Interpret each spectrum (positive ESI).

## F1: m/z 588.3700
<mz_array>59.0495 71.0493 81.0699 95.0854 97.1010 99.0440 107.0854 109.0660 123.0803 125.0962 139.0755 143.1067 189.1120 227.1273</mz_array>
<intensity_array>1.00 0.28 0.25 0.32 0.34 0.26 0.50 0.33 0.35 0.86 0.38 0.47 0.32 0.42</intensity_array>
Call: C30H54NO10+; most likely C30H50O10 as [M+NH4]+. No structure assigned. This scan alone may not settle the call. Estimated probability 0.79. RT 4.3 min.

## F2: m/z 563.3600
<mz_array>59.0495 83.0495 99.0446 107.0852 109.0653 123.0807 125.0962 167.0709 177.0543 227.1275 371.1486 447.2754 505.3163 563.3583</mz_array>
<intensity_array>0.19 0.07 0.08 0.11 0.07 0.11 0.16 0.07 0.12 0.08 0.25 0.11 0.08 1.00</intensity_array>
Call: Ranked ion formulas (unconfirmed): C32H51O8+ 0.19. Small ions: 107.0852 C8H11+, 59.0495 C3H7O+. RT 4.3 min.

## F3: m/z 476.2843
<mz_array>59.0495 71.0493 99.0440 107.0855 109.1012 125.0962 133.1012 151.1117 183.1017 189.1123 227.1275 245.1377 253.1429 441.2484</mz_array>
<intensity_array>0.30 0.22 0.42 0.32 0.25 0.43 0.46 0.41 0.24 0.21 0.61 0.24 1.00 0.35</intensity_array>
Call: C23H42NO9+; most likely C23H38O9 as [M+NH4]+. No structure assigned. This scan alone may not settle the call. Estimated probability 0.71. RT 4.3 min.

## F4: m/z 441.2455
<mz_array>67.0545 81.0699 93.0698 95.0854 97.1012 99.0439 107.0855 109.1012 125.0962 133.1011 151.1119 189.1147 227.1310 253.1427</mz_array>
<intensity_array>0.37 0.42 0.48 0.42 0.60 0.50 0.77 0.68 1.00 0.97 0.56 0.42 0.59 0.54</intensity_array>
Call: Small ions: 133.1011 C10H13+, 109.1012 C8H13+, 107.0855 C8H11+, 97.1012 C7H13+, 95.0854 C7H11+, 93.0698 C7H9+, 81.0699 C6H9+, 67.0545 C5H7+. RT 4.3 min.

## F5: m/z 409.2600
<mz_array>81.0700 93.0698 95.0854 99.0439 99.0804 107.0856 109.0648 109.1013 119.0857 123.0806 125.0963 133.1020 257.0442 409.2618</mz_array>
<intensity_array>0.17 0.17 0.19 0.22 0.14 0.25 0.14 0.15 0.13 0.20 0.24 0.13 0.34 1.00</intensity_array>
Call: Small ions: 133.1020 C10H13+, 119.0857 C9H11+, 109.1013 C8H13+, 107.0856 C8H11+, 95.0854 C7H11+, 93.0698 C7H9+, 81.0700 C6H9+. RT 4.4 min.

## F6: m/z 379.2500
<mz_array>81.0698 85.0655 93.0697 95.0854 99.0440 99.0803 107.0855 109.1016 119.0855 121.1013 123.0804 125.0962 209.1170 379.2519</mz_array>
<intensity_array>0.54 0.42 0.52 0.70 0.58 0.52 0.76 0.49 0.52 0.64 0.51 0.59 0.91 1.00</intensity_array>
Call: Small ions: 121.1013 C9H13+, 119.0855 C9H11+, 109.1016 C8H13+, 107.0855 C8H11+, 95.0854 C7H11+, 93.0697 C7H9+, 85.0655 C5H9O+, 81.0698 C6H9+. RT 4.4 min.

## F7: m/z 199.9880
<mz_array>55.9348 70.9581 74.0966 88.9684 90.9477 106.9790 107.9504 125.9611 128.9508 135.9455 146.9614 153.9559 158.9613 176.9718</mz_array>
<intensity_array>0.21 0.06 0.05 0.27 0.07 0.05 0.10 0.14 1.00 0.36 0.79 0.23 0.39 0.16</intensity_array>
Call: Likely inorganic or metal-containing ion. Estimated probability 0.80. RT 4.4 min.

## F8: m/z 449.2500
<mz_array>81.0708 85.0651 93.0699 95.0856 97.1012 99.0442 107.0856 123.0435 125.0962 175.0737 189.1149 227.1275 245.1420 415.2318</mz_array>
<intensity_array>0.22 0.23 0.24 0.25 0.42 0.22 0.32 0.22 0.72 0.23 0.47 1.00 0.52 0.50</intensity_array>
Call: Small ions: 107.0856 C8H11+, 97.1012 C7H13+, 95.0856 C7H11+, 93.0699 C7H9+, 81.0708 C6H9+. RT 4.4 min.

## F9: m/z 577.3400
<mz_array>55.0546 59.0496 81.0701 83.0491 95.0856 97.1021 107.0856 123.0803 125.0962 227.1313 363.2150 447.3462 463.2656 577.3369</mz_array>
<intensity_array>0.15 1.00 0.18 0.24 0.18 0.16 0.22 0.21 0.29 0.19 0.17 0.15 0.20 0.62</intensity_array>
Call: Ranked ion formulas (unconfirmed): C32H49O9+ 0.09. Small ions: 107.0856 C8H11+, 97.1021 C7H13+, 95.0856 C7H11+, 81.0701 C6H9+, 59.0496 C3H7O+, 55.0546 C4H7+. RT 4.4 min.

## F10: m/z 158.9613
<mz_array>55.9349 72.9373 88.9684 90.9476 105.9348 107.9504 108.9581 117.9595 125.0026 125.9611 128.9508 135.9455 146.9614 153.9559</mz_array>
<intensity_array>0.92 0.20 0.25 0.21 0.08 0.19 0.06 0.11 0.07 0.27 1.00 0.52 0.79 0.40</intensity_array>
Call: Likely inorganic or metal-containing ion. Estimated probability 0.80. RT 4.4 min.

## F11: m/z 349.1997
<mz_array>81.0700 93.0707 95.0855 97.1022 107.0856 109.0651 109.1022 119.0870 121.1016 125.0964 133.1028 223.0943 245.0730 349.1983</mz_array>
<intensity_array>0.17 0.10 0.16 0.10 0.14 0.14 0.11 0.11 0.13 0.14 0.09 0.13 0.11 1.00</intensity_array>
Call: Best ion formula, uncertain: C18H30NaO5+. Estimated probability 0.75. RT 4.4 min.

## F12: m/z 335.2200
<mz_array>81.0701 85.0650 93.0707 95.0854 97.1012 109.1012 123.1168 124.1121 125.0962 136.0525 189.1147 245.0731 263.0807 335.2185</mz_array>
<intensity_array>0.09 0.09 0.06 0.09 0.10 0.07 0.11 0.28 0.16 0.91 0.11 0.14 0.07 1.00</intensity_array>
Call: The ion is C20H31O4+. This scan alone may not settle the call. Estimated probability 0.94. RT 4.6 min.

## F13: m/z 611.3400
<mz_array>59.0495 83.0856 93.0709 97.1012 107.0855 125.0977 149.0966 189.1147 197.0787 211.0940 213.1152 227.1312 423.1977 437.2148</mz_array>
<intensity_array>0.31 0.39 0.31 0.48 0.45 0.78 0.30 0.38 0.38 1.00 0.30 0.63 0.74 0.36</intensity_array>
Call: Small ions: 107.0855 C8H11+, 97.1012 C7H13+, 93.0709 C7H9+, 83.0856 C6H11+, 59.0495 C3H7O+. RT 4.6 min.

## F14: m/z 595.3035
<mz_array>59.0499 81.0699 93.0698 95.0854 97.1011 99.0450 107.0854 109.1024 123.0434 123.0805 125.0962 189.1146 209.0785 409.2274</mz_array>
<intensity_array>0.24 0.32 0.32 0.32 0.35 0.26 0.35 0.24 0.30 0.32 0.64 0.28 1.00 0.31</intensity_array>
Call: Small ions: 109.1024 C8H13+, 107.0854 C8H11+, 99.0450 C5H7O2+, 97.1011 C7H13+, 95.0854 C7H11+, 93.0698 C7H9+, 81.0699 C6H9+, 59.0499 C3H7O+. RT 4.6 min.

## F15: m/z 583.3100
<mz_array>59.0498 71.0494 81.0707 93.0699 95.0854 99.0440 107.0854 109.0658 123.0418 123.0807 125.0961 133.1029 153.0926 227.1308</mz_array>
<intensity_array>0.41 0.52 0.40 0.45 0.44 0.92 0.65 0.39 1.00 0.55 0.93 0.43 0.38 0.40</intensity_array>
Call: Best ion formula, uncertain: C28H48NaO11+. RT 4.6 min.

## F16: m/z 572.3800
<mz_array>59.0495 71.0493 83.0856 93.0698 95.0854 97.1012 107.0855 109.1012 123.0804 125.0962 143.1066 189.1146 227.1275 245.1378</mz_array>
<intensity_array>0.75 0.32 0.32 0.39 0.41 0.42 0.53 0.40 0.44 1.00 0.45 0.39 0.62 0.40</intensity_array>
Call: Ranked ion formulas (unconfirmed): C30H54NO9+ 0.35. Small ions: 109.1012 C8H13+, 107.0855 C8H11+, 97.1012 C7H13+, 95.0854 C7H11+, 93.0698 C7H9+, 83.0856 C6H11+, 59.0495 C3H7O+. RT 4.7 min.

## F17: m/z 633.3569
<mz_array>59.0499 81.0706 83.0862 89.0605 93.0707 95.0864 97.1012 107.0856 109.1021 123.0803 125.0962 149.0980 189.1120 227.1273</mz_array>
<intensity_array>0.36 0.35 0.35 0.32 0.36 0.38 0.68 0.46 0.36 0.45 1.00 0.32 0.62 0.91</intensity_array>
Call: Ranked ion formulas (unconfirmed): C42H49O5+ 0.28. Small ions: 109.1021 C8H13+, 107.0856 C8H11+, 97.1012 C7H13+, 95.0864 C7H11+, 93.0707 C7H9+, 83.0862 C6H11+, 81.0706 C6H9+, 59.0499 C3H7O+. RT 4.7 min.

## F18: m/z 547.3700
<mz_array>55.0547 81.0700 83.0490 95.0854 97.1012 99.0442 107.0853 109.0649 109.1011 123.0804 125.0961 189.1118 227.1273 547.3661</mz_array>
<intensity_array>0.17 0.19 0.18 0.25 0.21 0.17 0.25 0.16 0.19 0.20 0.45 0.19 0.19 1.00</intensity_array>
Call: Small ions: 109.1011 C8H13+, 107.0853 C8H11+, 97.1012 C7H13+, 95.0854 C7H11+, 81.0700 C6H9+, 55.0547 C4H7+. RT 4.7 min.

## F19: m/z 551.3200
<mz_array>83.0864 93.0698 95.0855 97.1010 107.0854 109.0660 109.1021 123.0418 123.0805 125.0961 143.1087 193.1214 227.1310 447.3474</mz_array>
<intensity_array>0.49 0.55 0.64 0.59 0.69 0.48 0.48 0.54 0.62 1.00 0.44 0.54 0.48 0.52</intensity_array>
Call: Small ions: 109.1021 C8H13+, 109.0660 C7H9O+, 107.0854 C8H11+, 97.1010 C7H13+, 95.0855 C7H11+, 93.0698 C7H9+, 83.0864 C6H11+. RT 4.7 min.

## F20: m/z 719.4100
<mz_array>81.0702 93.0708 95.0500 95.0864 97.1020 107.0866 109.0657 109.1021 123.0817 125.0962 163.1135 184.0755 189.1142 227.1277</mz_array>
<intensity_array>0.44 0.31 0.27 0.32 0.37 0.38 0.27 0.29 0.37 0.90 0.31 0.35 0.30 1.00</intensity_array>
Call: Small ions: 109.1021 C8H13+, 109.0657 C7H9O+, 107.0866 C8H11+, 97.1020 C7H13+, 95.0864 C7H11+, 95.0500 C6H7O+, 93.0708 C7H9+, 81.0702 C6H9+. RT 4.7 min.

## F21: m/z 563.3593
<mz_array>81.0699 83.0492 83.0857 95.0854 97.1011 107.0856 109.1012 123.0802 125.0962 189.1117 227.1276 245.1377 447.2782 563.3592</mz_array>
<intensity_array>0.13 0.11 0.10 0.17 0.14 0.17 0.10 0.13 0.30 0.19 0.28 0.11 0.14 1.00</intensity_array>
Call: Best ion formula, uncertain: C30H52NaO8+. This scan alone may not settle the call. Estimated probability 0.66. RT 4.7 min.

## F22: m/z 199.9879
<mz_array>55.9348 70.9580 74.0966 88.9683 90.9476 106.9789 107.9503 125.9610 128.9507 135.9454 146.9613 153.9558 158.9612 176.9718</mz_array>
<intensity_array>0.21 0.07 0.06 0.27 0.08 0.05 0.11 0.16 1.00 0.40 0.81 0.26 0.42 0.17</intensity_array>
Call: Likely inorganic or metal-containing ion. Estimated probability 0.80. RT 4.8 min.

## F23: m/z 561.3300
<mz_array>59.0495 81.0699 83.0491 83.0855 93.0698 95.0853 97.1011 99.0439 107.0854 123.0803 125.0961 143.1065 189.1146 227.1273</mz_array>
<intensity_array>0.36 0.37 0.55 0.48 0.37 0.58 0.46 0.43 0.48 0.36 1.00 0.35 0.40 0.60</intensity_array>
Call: Small ions: 107.0854 C8H11+, 97.1011 C7H13+, 95.0853 C7H11+, 93.0698 C7H9+, 83.0855 C6H11+, 81.0699 C6H9+, 59.0495 C3H7O+. RT 4.8 min.

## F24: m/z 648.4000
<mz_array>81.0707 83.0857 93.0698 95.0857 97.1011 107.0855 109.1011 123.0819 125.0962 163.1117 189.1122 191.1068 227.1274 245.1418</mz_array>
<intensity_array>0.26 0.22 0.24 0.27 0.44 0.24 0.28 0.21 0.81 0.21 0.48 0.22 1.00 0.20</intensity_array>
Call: Best ion formula, uncertain: C32H58NO12+. Estimated probability 0.52. RT 4.8 min.

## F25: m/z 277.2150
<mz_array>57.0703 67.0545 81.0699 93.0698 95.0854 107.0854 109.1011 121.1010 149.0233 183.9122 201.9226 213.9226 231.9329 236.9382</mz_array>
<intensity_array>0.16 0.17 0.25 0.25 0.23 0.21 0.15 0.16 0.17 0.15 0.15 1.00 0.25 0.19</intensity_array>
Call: The ion is C18H29O2+. Estimated probability 0.90. RT 4.9 min.

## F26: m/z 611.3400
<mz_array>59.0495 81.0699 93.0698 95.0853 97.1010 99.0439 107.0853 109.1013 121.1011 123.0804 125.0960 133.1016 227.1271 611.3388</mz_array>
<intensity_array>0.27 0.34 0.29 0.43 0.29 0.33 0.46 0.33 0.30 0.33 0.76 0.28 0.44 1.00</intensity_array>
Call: Best ion formula, uncertain: C30H52NaO11+. RT 4.9 min.

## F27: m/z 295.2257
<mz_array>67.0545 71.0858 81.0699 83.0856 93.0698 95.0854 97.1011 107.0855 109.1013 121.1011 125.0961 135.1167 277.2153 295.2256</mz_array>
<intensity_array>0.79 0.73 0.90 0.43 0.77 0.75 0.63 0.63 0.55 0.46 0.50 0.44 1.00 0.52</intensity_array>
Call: C18H31O3+; most likely C18H30O3 as [M+H]+. No structure assigned. Estimated probability 0.96. RT 4.9 min.

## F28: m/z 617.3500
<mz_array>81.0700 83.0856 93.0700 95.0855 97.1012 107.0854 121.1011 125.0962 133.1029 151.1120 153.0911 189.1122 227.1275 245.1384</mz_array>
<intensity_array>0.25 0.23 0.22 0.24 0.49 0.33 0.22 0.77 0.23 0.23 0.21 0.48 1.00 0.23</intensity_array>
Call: Best ion formula, uncertain: C31H53O12+. RT 4.9 min.

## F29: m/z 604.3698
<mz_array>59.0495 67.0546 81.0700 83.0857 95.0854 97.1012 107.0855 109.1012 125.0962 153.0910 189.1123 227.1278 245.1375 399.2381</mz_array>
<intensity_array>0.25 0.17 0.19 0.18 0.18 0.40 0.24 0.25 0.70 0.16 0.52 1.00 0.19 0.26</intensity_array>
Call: Best ion formula, uncertain: C30H54NO11+. RT 5.0 min.

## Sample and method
Organism or sample type: Homo sapiens
Acquired on: Q Exactive
Preparation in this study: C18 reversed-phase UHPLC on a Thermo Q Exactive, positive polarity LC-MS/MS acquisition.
Material: feces
Method: C18 RP-UHPLC, positive mode, Q Exactive
Title: ONR HumanStudy
Keywords: Sleep
